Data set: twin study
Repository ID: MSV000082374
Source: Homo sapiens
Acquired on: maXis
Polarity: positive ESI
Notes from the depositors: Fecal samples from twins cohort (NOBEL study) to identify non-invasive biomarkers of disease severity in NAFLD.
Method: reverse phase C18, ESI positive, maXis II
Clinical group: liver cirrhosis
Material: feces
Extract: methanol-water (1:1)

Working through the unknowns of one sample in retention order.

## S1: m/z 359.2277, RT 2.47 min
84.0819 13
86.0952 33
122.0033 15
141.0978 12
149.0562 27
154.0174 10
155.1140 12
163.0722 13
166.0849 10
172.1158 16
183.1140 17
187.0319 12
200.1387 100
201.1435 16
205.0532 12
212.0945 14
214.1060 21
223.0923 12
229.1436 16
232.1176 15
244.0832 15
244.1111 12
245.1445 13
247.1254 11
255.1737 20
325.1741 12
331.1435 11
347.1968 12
The ion is C16H31N4O5+. This scan alone may not settle the call.

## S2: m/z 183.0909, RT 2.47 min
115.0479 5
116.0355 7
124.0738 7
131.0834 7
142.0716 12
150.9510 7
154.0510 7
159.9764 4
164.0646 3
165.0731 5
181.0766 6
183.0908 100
Ion formula probably C12H11N2+. This scan alone may not settle the call.

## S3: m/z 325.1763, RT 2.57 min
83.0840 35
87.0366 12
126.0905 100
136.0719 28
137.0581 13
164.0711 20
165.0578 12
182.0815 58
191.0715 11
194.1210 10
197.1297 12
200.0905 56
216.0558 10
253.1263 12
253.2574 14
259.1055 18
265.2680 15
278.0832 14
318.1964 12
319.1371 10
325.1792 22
Ion formula probably C16H25N2O5+. This scan alone may not settle the call. (p = 0.71).
Annotated peaks: 259.1055 = C14H15N2O3+ | 200.0905 = C9H14NO4+ | 191.0715 = C14H9N+• | 182.0815 = C9H12NO3+ | 126.0905 = C7H12NO+

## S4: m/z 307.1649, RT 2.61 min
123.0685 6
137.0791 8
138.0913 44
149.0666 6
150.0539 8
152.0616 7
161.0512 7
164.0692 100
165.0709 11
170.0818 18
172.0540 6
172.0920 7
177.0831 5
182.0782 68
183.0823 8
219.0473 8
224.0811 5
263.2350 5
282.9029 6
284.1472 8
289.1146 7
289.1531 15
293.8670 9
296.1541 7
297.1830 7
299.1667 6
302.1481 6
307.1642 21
Ion C16H23N2O4+, likely [M+H]+ of C16H22N2O4; structure open. (p = 0.80).
Annotated peaks: 307.1642 = precursor | 289.1531 = C16H21N2O3+ | 164.0692 = C9H10NO2+ | 150.0539 = C8H8NO2+ | 138.0913 = C8H12NO+

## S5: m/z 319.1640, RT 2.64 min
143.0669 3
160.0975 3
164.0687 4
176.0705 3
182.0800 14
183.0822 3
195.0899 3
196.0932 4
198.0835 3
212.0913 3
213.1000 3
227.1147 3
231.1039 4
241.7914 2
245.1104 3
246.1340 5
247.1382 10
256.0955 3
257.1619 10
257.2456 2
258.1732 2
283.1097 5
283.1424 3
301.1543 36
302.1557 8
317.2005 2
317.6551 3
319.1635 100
Ion C17H23N2O4+, likely [M+H]+ of C17H22N2O4; structure open. This scan alone may not settle the call. (p = 0.85).
Annotated peaks: 319.1635 = precursor | 301.1543 = C17H21N2O3+ | 283.1424 = C17H19N2O2+ | 256.0955 = C15H14NO3+ | 246.1340 = C14H18N2O2+• | 212.0913 = C10H14NO4+ | 182.0800 = C9H12NO3+ | 176.0705 = C10H10NO2+

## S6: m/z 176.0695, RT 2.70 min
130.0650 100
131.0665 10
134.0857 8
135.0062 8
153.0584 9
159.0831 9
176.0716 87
Fragments with one fitting formula: 130.0650 C9H8N+. Possible markers: 130.0650 (indole methylene). Candidate ion formulas, none certain: C10H10NO2+, score 0.77. If right, neutral C10H9NO2, [M+H]+. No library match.

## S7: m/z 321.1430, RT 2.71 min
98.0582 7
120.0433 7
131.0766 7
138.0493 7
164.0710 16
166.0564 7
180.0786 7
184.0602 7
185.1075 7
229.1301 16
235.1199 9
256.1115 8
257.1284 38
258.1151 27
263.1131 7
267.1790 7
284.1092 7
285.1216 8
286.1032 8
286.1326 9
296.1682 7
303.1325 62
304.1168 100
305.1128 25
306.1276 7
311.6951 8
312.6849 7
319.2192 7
Ion formula probably C16H21N2O5+. (p = 0.79).
Annotated peaks: 305.1128 = C15H17N2O5+ | 304.1168 = C16H18NO5+ | 303.1325 = C16H19N2O4+ | 285.1216 = C16H17N2O3+ | 257.1284 = C15H17N2O2+ | 185.1075 = C12H13N2+ | 184.0602 = C8H10NO4+ | 164.0710 = C9H10NO2+ | 120.0433 = C7H6NO+

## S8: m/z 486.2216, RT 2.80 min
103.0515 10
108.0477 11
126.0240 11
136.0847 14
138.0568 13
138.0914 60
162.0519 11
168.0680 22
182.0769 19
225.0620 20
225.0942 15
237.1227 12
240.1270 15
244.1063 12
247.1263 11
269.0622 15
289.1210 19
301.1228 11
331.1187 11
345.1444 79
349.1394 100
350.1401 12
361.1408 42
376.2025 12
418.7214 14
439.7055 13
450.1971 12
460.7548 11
Neutral losses: 2 H2O to 450.1971. Fragments with one fitting formula: 138.0914 C8H12NO+. No formula scored well. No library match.
